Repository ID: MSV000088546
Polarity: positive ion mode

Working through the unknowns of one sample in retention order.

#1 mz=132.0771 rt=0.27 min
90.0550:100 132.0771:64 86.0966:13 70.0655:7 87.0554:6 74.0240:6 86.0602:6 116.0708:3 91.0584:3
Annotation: Likely Creatine, CN(CC(=O)O)C(=N)N (C4H9N3O2, [M+H]+). Class: Carboxylic acids and derivatives.
Ranked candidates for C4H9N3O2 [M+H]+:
Creatine, CN(CC(=O)O)C(=N)N: 0.89
none of these: 0.11
Peaks:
m/z 132.0771 C4H10N3O2+ precursor
m/z 90.0550 C3H8NO2+
m/z 87.0554 C3H7N2O+
m/z 74.0240 C2H4NO2+

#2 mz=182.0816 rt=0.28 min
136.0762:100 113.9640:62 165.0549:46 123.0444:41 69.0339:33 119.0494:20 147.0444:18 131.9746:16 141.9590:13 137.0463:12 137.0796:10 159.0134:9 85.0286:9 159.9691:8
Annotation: Likely Tyrosine, NC(Cc1ccc(O)cc1)C(=O)O (C9H11NO3, [M+H]+).
Ranked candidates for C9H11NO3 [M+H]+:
Tyrosine, NC(Cc1ccc(O)cc1)C(=O)O: 0.74
none of these: 0.26
Peaks:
m/z 165.0549 C9H9O3+
m/z 147.0444 C9H7O2+
m/z 136.0762 C8H10NO+ tyrosine immonium
m/z 123.0444 C7H7O2+
m/z 119.0494 C8H7O+
m/z 85.0286 C4H5O2+
m/z 69.0339 C4H5O+

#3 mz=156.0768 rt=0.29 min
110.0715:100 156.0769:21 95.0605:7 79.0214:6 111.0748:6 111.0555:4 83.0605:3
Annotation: Likely histidine, NC(Cc1c[nH]cn1)C(=O)O (C6H9N3O2, [M+H]+). Class: Carboxylic acids and derivatives.
Ranked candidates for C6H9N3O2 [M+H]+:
histidine, NC(Cc1c[nH]cn1)C(=O)O: 0.78
none of these: 0.22
Peaks:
m/z 156.0769 C6H10N3O2+ precursor
m/z 110.0715 C5H8N3+ histidine immonium
m/z 95.0605 C5H7N2+

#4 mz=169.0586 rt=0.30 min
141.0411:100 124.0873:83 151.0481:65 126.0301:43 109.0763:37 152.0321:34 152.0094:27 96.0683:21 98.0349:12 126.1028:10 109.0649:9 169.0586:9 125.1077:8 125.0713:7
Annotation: Ion formula C5H10N2NaO3+; adduct and structure open.

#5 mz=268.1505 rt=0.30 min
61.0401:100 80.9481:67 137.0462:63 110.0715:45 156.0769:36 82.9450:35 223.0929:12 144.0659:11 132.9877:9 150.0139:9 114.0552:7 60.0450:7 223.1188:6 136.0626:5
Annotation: Neutral losses: C2H7N to 223.0929. Fragments with one fitting formula: 144.0659 C6H10NO3+, 137.0462 C5H5N4O+, 114.0552 C5H8NO2+, 60.0450 C2H6NO+.

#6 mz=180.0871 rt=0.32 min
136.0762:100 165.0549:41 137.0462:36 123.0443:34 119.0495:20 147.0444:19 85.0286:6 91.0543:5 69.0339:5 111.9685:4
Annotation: Best ion formula, uncertain: C6H14NO5+. This scan alone may not settle the call. Some main peaks are unassigned, so the spectrum may be mixed.

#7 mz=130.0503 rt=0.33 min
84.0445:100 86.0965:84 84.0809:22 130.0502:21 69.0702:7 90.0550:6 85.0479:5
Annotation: [M+H]+ of C5H7NO3; a weak lead is Pyroglutamic acid, O=C1CCC(C(=O)O)N1 or something close to it.

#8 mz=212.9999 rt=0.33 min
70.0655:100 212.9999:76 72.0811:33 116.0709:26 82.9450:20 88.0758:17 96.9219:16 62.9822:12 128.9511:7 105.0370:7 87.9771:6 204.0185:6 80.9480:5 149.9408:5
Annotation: Reads as inorganic or metal-containing ion. This scan alone may not settle the call.

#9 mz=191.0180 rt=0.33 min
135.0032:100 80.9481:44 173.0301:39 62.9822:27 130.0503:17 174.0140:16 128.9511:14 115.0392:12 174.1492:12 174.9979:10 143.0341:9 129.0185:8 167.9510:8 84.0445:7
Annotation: Ion formula C5H4N4NaO3+; adduct and structure open. This ion alone may not settle the call.

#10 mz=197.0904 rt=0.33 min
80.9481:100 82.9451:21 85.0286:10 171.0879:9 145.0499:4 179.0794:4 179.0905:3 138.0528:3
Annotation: Best ion formula, uncertain: C7H14N2NaO3+. This ion alone may not settle the call. Some main peaks are unassigned, so the spectrum may be mixed.

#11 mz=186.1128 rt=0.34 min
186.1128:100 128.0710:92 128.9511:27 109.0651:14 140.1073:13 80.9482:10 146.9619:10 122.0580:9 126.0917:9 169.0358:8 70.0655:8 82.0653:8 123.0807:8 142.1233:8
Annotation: C9H16NO3+; most likely C9H15NO3 as [M+H]+. No structure assigned.
Peaks:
m/z 186.1128 C9H16NO3+ precursor
m/z 142.1233 C8H16NO+
m/z 140.1073 C8H14NO+
m/z 128.0710 C6H10NO2+
m/z 126.0917 C7H12NO+
m/z 123.0807 C8H11O+
m/z 109.0651 C7H9O+
m/z 82.0653 C5H8N+
m/z 70.0655 C4H8N+

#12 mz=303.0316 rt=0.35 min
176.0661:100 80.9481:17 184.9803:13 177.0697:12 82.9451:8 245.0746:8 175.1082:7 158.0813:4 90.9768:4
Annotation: Best ion formula, uncertain: C10H12ClN4O3S+. This ion alone may not settle the call. Some main peaks are unassigned, so the spectrum may be mixed.

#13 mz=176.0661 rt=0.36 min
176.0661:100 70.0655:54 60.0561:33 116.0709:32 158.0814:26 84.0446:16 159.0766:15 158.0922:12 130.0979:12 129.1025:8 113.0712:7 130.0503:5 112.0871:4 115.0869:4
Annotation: Best ion formula, uncertain: C5H10N3O4+. This scan alone may not settle the call.

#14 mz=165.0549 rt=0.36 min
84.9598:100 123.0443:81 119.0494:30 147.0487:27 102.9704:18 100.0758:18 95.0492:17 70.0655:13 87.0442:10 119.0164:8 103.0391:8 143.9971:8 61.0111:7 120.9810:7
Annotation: Neutral losses: C2H2O to 123.0443, CH2O2 to 119.0494. Fragments with one fitting formula: 123.0443 C7H7O2+, 100.0758 C5H10NO+, 95.0492 C6H7O+, 87.0442 C4H7O2+.

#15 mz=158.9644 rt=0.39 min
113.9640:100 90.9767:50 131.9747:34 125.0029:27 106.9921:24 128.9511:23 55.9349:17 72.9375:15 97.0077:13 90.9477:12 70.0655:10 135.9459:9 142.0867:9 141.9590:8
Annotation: Reads as inorganic or metal-containing ion.

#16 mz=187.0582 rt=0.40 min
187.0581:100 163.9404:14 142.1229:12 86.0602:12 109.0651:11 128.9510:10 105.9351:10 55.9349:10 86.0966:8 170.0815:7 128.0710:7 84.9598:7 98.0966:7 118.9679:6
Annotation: Unassigned.

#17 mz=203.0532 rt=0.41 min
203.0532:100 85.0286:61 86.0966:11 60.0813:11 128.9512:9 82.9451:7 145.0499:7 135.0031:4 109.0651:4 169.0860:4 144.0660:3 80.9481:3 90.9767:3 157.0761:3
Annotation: No annotation.

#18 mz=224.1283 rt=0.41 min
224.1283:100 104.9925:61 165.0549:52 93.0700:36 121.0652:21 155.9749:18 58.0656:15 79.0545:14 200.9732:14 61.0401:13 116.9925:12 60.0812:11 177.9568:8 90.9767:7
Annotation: Best ion formula, uncertain: C12H18NO3+.
Peaks:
m/z 224.1283 C12H18NO3+ precursor
m/z 165.0549 C9H9O3+
m/z 121.0652 C8H9O+
m/z 93.0700 C7H9+
m/z 79.0545 C6H7+
m/z 60.0812 C3H10N+
m/z 58.0656 C3H8N+

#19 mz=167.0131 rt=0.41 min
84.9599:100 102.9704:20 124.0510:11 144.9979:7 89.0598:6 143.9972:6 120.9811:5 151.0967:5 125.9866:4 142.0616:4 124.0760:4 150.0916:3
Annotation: Reads as inorganic or metal-containing ion.

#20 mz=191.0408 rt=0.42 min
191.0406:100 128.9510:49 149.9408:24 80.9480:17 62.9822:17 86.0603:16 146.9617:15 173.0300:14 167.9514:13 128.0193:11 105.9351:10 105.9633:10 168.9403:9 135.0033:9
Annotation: Neutral losses: H2O to 173.0300.

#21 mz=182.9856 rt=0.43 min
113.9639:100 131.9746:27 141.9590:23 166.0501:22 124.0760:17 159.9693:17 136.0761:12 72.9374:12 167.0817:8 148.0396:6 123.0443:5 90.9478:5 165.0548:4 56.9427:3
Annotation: Reads as inorganic or metal-containing ion.

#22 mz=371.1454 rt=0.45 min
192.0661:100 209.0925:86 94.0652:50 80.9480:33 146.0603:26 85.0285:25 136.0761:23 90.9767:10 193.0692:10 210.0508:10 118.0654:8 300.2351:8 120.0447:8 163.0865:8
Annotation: [M+H]+ of C16H22N2O8; best candidate, uncertain: NC(CC(=O)c1ccccc1NC1OC(CO)C(O)C(O)C1O)C(=O)O. Class: Organooxygen compounds.
Ranked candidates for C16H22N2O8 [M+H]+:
NC(CC(=O)c1ccccc1NC1OC(CO)C(O)C(O)C1O)C(=O)O: 0.61
none of these: 0.39
Peaks:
m/z 209.0925 C10H13N2O3+
m/z 192.0661 C10H10NO3+
m/z 163.0865 C9H11N2O+
m/z 146.0603 C9H8NO+
m/z 136.0761 C8H10NO+
m/z 120.0447 C7H6NO+
m/z 118.0654 C8H8N+
m/z 94.0652 C6H8N+
m/z 85.0285 C4H5O2+

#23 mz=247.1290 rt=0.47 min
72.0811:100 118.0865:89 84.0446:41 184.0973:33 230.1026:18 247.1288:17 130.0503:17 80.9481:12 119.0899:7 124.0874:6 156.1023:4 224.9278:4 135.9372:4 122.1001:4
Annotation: Likely gamma-glutamylvaline, CC(C)C(NC(=O)CCC(N)C(=O)O)C(=O)O (C10H18N2O5, [M+H]+). Class: Carboxylic acids and derivatives.
Ranked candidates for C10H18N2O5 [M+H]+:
gamma-glutamylvaline, CC(C)C(NC(=O)CCC(N)C(=O)O)C(=O)O: 0.70
2-amino-5-[[(1S)-1-carboxybutyl]amino]-5-oxopentanoic acid, CCCC(NC(=O)CCC(N)C(=O)O)C(=O)O: 0.04
none of these: 0.26
Peaks:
m/z 247.1288 C10H19N2O5+ precursor
m/z 230.1026 C10H16NO5+
m/z 184.0973 C9H14NO3+
m/z 156.1023 C8H14NO2+
m/z 130.0503 C5H8NO3+
m/z 118.0865 C5H12NO2+
m/z 84.0446 C4H6NO+
m/z 72.0811 C4H10N+ valine immonium

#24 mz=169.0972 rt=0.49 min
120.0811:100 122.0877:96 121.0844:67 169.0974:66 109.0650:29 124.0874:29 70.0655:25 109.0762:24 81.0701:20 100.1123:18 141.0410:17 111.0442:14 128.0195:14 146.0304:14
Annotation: Ion formula C8H13N2O2+; adduct and structure open.

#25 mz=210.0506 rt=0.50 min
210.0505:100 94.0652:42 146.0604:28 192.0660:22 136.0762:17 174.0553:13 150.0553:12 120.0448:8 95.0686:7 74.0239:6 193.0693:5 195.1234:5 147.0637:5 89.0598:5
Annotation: Fragments with one fitting formula: 74.0239 C2H4NO2+.

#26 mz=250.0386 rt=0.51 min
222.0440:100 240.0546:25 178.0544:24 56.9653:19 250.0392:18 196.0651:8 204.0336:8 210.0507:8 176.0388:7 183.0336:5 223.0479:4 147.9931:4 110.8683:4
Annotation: Reads as calcium adduct ion (CaC10H12NO4+).

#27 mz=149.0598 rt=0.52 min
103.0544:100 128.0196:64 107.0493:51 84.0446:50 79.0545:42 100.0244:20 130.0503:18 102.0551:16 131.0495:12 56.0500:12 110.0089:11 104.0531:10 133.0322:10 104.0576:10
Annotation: C9H9O2+; most likely C9H8O2 as [M+H]+. No structure assigned.
Ranked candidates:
O=C(O)CC(O)c1ccccc1 as [M+H-H2O]+: 0.16
3-Isochromanone, O=C1Cc2ccccc2CO1 as [M+H]+: 0.03
none of these: 0.81
Peaks:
m/z 131.0495 C9H7O+
m/z 107.0493 C7H7O+
m/z 103.0544 C8H7+
m/z 79.0545 C6H7+

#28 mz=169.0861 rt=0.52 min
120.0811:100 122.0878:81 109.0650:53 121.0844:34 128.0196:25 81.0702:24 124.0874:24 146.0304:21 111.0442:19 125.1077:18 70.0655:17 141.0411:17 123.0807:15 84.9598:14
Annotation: Neutral losses: CH2O2 to 123.0807, C2H4O2 to 109.0650. Fragments with one fitting formula: 124.0874 C6H10N3+, 123.0807 C8H11O+, 120.0811 C8H10N+, 111.0442 C6H7O2+, 109.0650 C7H9O+, 81.0702 C6H9+.

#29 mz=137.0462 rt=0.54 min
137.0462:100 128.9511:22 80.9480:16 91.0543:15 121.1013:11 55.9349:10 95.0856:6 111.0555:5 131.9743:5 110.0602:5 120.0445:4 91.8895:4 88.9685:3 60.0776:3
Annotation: Ion formula C5H5N4O+; adduct and structure open. This scan alone may not settle the call.
